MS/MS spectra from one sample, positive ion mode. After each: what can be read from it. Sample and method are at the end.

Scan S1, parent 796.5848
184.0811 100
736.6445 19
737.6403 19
Ion formula probably C45H83NO8P+. This scan alone may not settle the call. Retention time: 19.6 min.

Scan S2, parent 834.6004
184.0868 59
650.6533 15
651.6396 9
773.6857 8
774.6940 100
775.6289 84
Ion formula probably C48H85NO8P+. This scan alone may not settle the call. Retention time: 19.7 min.

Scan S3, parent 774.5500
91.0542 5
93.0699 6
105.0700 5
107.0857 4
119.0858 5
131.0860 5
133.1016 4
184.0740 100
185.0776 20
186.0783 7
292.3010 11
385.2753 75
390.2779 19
Fragments with one fitting formula: 131.0860 C10H11+, 119.0858 C9H11+, 93.0699 C7H9+, 91.0542 C7H7+. Retention time: 19.8 min.

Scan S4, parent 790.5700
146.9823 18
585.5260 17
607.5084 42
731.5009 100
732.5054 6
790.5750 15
C44H82NNaO7P+; most likely C44H82NO7P as [M+Na]+. No structure assigned. Class: Glycerophospholipids. Retention time: 19.9 min.
Fragment ions: m/z 146.9823 C2H5NaO4P+; m/z 585.5260 C39H69O3+; m/z 731.5009 C41H73NaO7P+; m/z 790.5750 C44H82NNaO7P+ precursor

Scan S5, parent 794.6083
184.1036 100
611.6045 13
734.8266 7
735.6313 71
Ion formula C46H85NO7P+; adduct and structure open. This scan alone may not settle the call. Some main peaks are unassigned, so the spectrum may be mixed. Retention time: 19.9 min.

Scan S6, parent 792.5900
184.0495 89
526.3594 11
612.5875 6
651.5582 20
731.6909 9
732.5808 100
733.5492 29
Ion formula probably C46H83NO7P+. Retention time: 20.1 min.

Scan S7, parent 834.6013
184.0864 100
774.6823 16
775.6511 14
Ion formula probably C48H85NO8P+. This scan alone may not settle the call. Retention time: 20.1 min.

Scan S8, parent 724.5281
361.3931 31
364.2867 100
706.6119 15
Ion formula probably C41H75NO7P+. This scan alone may not settle the call. Retention time: 20.1 min.
Fragment ions: m/z 364.2867 C22H38NO3+

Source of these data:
Acquired on: LTQ Velos ETD
Method: LC-MS/MS lipidomics, positive mode
Run type: pooled QC
Study: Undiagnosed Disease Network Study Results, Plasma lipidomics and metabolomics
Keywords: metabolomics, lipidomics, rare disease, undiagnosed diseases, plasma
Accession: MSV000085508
